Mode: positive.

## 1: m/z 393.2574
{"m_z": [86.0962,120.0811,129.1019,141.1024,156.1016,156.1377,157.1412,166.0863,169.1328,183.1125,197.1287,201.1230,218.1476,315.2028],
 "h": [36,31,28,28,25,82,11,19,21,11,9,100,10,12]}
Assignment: Low-mass fragments fit 166.0863 C9H12NO2+, 156.1377 C9H18NO+, 156.1016 C8H14NO2+, 141.1024 C7H13N2O+, 129.1019 C6H13N2O+, 120.0811 C8H10N+, 86.0962 C5H12N+. Commonly read as 120.0811 (phenylalanine immonium), 86.0962 (leucine or isoleucine immonium), though other structures fit. RT = 3.9 min

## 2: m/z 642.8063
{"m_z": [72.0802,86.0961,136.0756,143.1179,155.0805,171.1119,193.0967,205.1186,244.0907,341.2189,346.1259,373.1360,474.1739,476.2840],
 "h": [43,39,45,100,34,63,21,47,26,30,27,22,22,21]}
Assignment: Low-mass fragments fit 143.1179 C7H15N2O+, 136.0756 C8H10NO+, 86.0961 C5H12N+, 72.0802 C4H10N+. Commonly read as 136.0756 (tyrosine immonium), 86.0961 (leucine or isoleucine immonium), though other structures fit. RT = 4.0 min

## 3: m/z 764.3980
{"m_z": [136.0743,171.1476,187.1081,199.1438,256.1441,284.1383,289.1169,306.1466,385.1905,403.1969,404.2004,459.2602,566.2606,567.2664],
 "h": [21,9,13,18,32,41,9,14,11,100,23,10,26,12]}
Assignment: [M+H]+ of C39H53N7O9; probably CC(C)C(N)C(=O)NC(C(=O)NC(Cc1ccc(O)cc1)C(=O)N1CCCC1C(=O)NC(Cc1c[nH]c2ccccc12)C(=O)NC(C(=O)O)C(C)O)C(C)C or a near isomer. Class: Polypeptides. Estimated probability 0.73. RT = 4.1 min.
Peak formulas, by exact mass: m/z 136.0743 C8H10NO+ | m/z 199.1438 C10H19N2O2+ | m/z 256.1441 C15H18N3O+ | m/z 284.1383 C16H18N3O2+ | m/z 289.1169 C15H17N2O4+ | m/z 566.2606 C29H36N5O7+
Chance of each structure for C39H53N7O9 [M+H]+: CC(C)C(N)C(=O)NC(C(=O)NC(Cc1ccc(O)cc1)C(=O)N1CCCC1C(=O)NC(Cc1c[nH]c2ccccc12)C(=O)NC(C(=O)O)C(C)O)C(C)C 73% | other 27%

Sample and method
Source given for the study: food metagenome
Acquired on: maXis
This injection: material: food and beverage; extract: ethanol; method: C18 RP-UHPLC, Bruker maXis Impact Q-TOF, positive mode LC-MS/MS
Dataset: Global Foodomics dataset 3500
